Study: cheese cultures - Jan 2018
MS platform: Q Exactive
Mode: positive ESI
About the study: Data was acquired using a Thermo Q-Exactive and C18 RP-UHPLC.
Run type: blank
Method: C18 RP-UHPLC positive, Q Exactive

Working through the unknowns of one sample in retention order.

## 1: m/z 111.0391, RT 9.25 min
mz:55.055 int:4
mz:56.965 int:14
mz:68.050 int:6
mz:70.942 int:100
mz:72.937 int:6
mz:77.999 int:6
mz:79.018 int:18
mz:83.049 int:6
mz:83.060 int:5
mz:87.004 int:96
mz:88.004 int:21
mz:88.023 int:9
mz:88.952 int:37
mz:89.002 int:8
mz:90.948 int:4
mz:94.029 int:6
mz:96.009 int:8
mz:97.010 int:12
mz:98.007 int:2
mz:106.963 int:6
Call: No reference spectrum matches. Formula: undetermined.

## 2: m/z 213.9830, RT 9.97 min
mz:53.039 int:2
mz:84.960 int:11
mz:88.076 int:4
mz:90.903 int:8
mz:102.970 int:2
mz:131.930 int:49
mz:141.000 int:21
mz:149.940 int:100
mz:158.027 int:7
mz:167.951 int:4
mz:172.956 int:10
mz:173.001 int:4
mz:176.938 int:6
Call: Reads as inorganic or metal-containing ion.

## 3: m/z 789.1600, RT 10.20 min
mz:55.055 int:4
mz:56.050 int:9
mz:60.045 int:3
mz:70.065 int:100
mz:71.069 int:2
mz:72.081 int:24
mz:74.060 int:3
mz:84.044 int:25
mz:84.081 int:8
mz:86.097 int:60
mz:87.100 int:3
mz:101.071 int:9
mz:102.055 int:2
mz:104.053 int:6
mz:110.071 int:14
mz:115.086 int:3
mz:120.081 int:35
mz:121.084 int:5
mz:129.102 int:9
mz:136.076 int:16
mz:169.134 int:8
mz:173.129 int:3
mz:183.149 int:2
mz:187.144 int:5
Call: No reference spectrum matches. Formula: undetermined. By mass alone: 169.134 C9H17N2O+, 136.076 C8H10NO+, 129.102 C6H13N2O+, 120.081 C8H10N+, 110.071 C5H8N3+, 101.071 C4H9N2O+, 86.097 C5H12N+, 84.081 C5H10N+, 84.044 C4H6NO+, 72.081 C4H10N+, 70.065 C4H8N+, 56.050 C3H6N+. Possible markers: 136.076 (tyrosine immonium), 120.081 (phenylalanine immonium), 86.097 (leucine or isoleucine immonium).

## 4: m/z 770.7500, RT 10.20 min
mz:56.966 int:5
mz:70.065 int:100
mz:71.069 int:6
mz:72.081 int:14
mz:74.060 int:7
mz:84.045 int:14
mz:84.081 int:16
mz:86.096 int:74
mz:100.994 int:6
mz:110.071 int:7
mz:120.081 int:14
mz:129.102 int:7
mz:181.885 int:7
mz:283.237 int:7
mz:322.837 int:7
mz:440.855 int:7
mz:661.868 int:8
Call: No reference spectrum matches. Formula: undetermined. By mass alone: 120.081 C8H10N+, 110.071 C5H8N3+, 86.096 C5H12N+, 84.081 C5H10N+, 84.045 C4H6NO+, 74.060 C3H8NO+, 72.081 C4H10N+, 70.065 C4H8N+. Possible markers: 86.096 (leucine or isoleucine immonium), 84.081 (lysine or pipecolate immonium), 70.065 (proline immonium).

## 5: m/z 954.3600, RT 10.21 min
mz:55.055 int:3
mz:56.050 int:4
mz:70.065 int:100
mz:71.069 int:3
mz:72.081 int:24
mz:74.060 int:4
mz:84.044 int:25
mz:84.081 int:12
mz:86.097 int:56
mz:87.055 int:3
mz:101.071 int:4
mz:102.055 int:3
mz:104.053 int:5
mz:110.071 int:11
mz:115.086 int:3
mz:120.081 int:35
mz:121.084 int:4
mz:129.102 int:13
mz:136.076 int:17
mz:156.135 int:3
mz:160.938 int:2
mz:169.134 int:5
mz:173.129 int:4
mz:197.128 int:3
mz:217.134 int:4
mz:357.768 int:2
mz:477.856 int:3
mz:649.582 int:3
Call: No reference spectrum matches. Formula: undetermined. By mass alone: 169.134 C9H17N2O+, 136.076 C8H10NO+, 120.081 C8H10N+, 110.071 C5H8N3+, 86.097 C5H12N+, 84.081 C5H10N+, 84.044 C4H6NO+, 72.081 C4H10N+, 70.065 C4H8N+. Possible markers: 136.076 (tyrosine immonium), 120.081 (phenylalanine immonium), 86.097 (leucine or isoleucine immonium).

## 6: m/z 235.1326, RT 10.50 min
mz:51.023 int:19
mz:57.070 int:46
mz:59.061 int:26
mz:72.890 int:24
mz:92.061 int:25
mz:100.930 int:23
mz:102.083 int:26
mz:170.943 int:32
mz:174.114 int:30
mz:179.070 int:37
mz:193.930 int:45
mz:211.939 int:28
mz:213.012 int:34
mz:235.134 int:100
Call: Tentative composition C14H19O3+.

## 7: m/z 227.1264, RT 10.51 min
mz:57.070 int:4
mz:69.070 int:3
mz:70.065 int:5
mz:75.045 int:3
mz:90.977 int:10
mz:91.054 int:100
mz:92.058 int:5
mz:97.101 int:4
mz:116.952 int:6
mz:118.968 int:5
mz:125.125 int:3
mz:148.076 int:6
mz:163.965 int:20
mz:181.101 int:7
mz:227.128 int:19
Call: Tentative composition C15H16NO+. The selected precursor is its M+1 isotope peak.

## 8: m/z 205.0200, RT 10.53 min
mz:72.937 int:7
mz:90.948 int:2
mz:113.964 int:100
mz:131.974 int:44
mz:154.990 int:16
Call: Reads as inorganic or metal-containing ion.
